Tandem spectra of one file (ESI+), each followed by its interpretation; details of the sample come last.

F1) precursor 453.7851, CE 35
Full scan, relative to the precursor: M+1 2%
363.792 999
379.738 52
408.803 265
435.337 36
Likely inorganic or metal-containing ion. RT = 5.0 min

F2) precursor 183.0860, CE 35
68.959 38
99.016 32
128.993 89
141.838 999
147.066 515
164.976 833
Best ion formula, uncertain: C6H15O6+. Some main peaks are unassigned, so the spectrum may be mixed. The spectrum may be mixed. RT = 5.1 min

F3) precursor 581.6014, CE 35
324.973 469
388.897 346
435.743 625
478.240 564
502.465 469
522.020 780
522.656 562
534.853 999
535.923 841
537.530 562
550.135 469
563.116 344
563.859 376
Likely inorganic or metal-containing ion. The spectrum may be mixed. RT = 5.3 min

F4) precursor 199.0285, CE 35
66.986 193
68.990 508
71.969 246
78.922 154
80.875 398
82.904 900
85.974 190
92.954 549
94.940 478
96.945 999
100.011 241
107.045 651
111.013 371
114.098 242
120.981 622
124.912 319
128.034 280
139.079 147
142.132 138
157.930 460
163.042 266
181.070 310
Neutral losses: C6H6 to 120.981, C5H8O4 to 66.986. RT = 6.1 min

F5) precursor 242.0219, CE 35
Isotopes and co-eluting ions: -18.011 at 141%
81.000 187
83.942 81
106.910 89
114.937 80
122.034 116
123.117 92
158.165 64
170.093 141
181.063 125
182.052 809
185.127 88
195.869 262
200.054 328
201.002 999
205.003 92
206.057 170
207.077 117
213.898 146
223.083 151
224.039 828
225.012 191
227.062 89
No confident match or formula. RT = 6.2 min

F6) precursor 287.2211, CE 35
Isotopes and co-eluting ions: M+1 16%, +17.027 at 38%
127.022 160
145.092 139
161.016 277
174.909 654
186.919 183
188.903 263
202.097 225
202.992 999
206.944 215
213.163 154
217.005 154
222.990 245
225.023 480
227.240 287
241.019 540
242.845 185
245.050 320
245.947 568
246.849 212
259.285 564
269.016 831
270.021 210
Best ion formula, uncertain: C16H31O4+. Some main peaks are unassigned, so the spectrum may be mixed. RT = 6.3 min

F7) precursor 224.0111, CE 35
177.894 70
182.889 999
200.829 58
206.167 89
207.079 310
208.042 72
Likely inorganic or metal-containing ion. This scan alone may not settle the call. The spectrum may be mixed. RT = 6.6 min

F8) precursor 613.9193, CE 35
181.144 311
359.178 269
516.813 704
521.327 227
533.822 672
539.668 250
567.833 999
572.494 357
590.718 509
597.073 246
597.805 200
Likely inorganic or metal-containing ion. The spectrum may be mixed. RT = 7.0 min

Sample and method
Listed for the study as a whole: Petroselinum crispum, blank sample
MS platform: LTQ-FT (Thermo Fisher Scientific)
Sample metadata: cultivar: Paramount; organism: Petroselinum crispum; treatment: greenhouse grown; tissue: shoot
Dataset: LC-MS analysis of parsley
Repository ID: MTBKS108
